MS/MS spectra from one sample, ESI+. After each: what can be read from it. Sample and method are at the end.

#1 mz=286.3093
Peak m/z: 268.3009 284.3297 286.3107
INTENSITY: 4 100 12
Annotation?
Ion formula C18H40NO+; adduct and structure open. This scan alone may not settle the call. Some main peaks are unassigned, so the spectrum may be mixed. Retention time: 8.3 min.

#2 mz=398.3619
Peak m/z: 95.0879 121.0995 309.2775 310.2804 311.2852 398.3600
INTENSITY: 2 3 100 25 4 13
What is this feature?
Tentatively CCCCCCCCC=CCCCCCCCC(=O)OCC[N+](C)(C)CCO or a related isomer (C24H48NO3, [M]+). Confidence 0.58. Retention time: 8.5 min.
Chance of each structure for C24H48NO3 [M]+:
- 58% CCCCCCCCC=CCCCCCCCC(=O)OCC[N+](C)(C)CCO
- 42% something else
Peaks:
- 309.2775: C20H37O2+ (C4H11NO lost)
- 398.3600: precursor

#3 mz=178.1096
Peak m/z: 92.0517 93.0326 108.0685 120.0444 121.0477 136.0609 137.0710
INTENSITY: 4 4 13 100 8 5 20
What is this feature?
Tentative composition C8H12N5+. Confidence 0.50. Retention time: 4.2 min.
Peaks:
- 136.0609: C5H6N5+ (C3H6 lost)

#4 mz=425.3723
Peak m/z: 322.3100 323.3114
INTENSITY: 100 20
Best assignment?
Tentatively CCCCCCCCC=CCCCCCCCC(=O)NCCC[N+](C)(C)CC(=O)[O-] or a related isomer (C25H48N2O3, [M+H]+). Confidence 0.69. Retention time: 8.0 min.
Chance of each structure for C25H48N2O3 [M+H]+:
- 69% CCCCCCCCC=CCCCCCCCC(=O)NCCC[N+](C)(C)CC(=O)[O-]
- 31% something else
Peaks:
- 322.3100: C21H40NO+ (C4H9NO2 lost)

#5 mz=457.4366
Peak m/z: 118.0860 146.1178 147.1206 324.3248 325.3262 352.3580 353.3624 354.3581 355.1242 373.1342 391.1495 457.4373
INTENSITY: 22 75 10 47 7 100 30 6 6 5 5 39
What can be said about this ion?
Tentatively CCCCCCCCC=CCCCCCCCCN(CCO)CCCN(CCO)CCO or a related isomer (C27H56N2O3, [M+H]+). Confidence 0.68. Retention time: 7.0 min.
Chance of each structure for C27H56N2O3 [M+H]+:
- 68% CCCCCCCCC=CCCCCCCCCN(CCO)CCCN(CCO)CCO
- 32% something else
Peaks:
- 118.0860: C5H12NO2+
- 146.1178: C7H16NO2+
- 324.3248: C21H42NO+ (C6H15NO2 lost)
- 352.3580: C23H46NO+ (C4H11NO2 lost)
- 457.4373: precursor

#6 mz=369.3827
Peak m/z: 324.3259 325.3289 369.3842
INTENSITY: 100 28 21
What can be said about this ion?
Likely Stearamidopropyl dimethylamine, CCCCCCCCCCCCCCCCCC(=O)NCCCN(C)C or a close isomer (C23H48N2O, [M+H]+). Class: Fatty Acyls. Confidence 0.80. Retention time: 8.6 min.
Chance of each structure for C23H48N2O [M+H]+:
- 80% Stearamidopropyl dimethylamine, CCCCCCCCCCCCCCCCCC(=O)NCCCN(C)C
- 20% something else
Peaks:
- 324.3259: C21H42NO+ (C2H7N lost)
- 369.3842: precursor

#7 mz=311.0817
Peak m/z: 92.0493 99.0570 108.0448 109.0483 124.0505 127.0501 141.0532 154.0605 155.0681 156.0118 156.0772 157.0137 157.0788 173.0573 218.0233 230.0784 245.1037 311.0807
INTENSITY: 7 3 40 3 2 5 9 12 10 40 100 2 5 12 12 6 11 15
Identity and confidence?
[M+H]+ of C12H14N4O4S, probably Sulfadimethoxine, COc1cc(NS(=O)(=O)c2ccc(N)cc2)nc(OC)n1. Confidence 0.78. Retention time: 4.7 min.
Chance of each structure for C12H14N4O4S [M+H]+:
- 78% Sulfadimethoxine, COc1cc(NS(=O)(=O)c2ccc(N)cc2)nc(OC)n1
- 9% sulphamoprine, COc1cc(OC)nc(NS(=O)(=O)c2ccc(N)cc2)n1
- 5% Sulfadoxine, COc1ncnc(NS(=O)(=O)c2ccc(N)cc2)c1OC
- 8% something else
Peaks:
- 92.0493: C6H6N+
- 108.0448: C6H6NO+
- 127.0501: C5H7N2O2+ (C7H8N2O2S lost)
- 154.0605: C6H8N3O2+ (C6H7NO2S lost)
- 156.0118: C6H6NO2S+ (C6H9N3O2 lost)
- 156.0772: C6H10N3O2+ (C6H5NO2S lost)
- 173.0573: C6H9N2O4+ (C6H6N2S lost)
- 218.0233: C6H8N3O4S+ (C6H7N lost)
- 245.1037: C12H13N4O2+ (H2O2S lost)
- 311.0807: precursor

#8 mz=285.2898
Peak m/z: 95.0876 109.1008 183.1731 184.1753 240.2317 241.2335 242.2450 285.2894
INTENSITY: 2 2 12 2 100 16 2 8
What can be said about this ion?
Likely N-[3-(Dimethylamino)propyl]dodecanamide, CCCCCCCCCCCC(=O)NCCCN(C)C or a close isomer (C17H36N2O, [M+H]+). Confidence 0.90. Retention time: 6.2 min.
Chance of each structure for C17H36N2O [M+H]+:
- 90% N-[3-(Dimethylamino)propyl]dodecanamide, CCCCCCCCCCCC(=O)NCCCN(C)C
- 10% something else
Peaks:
- 183.1731: C12H23O+ (C5H14N2 lost)
- 240.2317: C15H30NO+ (C2H7N lost)
- 285.2894: precursor

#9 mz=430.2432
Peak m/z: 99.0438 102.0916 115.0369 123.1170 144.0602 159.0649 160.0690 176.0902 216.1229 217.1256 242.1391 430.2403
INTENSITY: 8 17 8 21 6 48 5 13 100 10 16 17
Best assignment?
[M+H]+ of C21H35NO8, probably COC(=O)CCC(=O)OCCN1C(C)(C)CC(OC(=O)CCC(=O)OC)CC1(C)C. Class: Carboxylic acids and derivatives. Confidence 0.78. Retention time: 4.1 min.
Chance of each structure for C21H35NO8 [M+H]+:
- 78% COC(=O)CCC(=O)OCCN1C(C)(C)CC(OC(=O)CCC(=O)OC)CC1(C)C
- 22% something else
Peaks:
- 99.0438: C5H7O2+
- 102.0916: C5H12NO+
- 123.1170: C9H15+
- 159.0649: C7H11O4+
- 176.0902: C7H14NO4+
- 216.1229: C10H18NO4+
- 242.1391: C12H20NO4+ (C9H16O4 lost)
- 430.2403: precursor

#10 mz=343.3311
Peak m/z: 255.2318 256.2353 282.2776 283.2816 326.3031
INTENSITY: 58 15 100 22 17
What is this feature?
C20H43N2O2+; most likely C20H42N2O2 as [M+H]+. No structure assigned. Confidence 0.97. Retention time: 7.5 min.
Chance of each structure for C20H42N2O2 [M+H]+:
- 30% N-[2-(2-hydroxyethylamino)ethyl]hexadecanamide, CCCCCCCCCCCCCCCC(=O)NCCNCCO
- 9% CCCCCCCCCCCCCCCC(=O)N(CCN)CCO (in silico)
- 61% something else
Peaks:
- 255.2318: C16H31O2+ (C4H12N2 lost)
- 282.2776: C18H36NO+ (C2H7NO lost)
- 326.3031: C20H40NO2+ (NH3 lost)

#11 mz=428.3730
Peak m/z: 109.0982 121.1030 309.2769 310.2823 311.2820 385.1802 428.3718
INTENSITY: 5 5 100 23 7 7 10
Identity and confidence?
Tentatively CCCCCCCCC=CCCCCCCCC(=O)OCC[N+](C)(CCO)CCO or a related isomer (C25H50NO4, [M]+). Confidence 0.59. Retention time: 8.3 min.
Chance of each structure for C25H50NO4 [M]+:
- 59% CCCCCCCCC=CCCCCCCCC(=O)OCC[N+](C)(CCO)CCO
- 41% something else
Peaks:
- 121.1030: C9H13+
- 309.2769: C20H37O2+ (C5H13NO2 lost)
- 428.3718: precursor

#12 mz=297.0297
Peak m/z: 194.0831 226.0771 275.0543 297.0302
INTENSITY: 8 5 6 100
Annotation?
Ion formula C13H10N2NaO3S+; adduct and structure open. This scan alone may not settle the call. Retention time: 3.0 min.

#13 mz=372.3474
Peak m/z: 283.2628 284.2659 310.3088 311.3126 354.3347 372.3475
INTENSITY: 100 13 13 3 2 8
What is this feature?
C22H46NO3+; most likely C22H45NO3 as [M+H]+. No structure assigned. Confidence 0.82. Retention time: 8.3 min.
Chance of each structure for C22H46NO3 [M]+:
- 11% 2-hexadecanoyloxyethyl-(2-hydroxyethyl)-dimethylazanium, CCCCCCCCCCCCCCCC(=O)OCC[N+](C)(C)CCO
- 89% something else
Peaks:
- 283.2628: C18H35O2+ (C4H11NO lost)
- 310.3088: C20H40NO+ (C2H6O2 lost)
- 372.3475: precursor

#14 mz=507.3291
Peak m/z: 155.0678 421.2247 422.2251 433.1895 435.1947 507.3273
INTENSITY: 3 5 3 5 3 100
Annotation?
Tentative composition C29H47O7+. This scan alone may not settle the call. Retention time: 8.4 min.

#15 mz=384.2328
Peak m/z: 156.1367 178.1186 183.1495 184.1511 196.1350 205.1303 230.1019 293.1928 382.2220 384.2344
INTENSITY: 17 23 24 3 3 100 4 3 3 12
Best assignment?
Tentative composition C18H35NNaO6+. This scan alone may not settle the call. Confidence 0.65. Retention time: 4.3 min.
Chance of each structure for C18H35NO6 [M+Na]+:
- 11% O=C(O)CNC(=O)CCCCCCCC(O)C(O)CCCCCCO (in silico)
- 89% something else
Peaks:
- 156.1367: C9H18NO+
- 178.1186: C9H17NNaO+
- 384.2344: precursor

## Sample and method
Species named by the depositors: Homo sapiens
Instrument: maXis
Sample: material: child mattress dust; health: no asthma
Data set: Mattress Dust
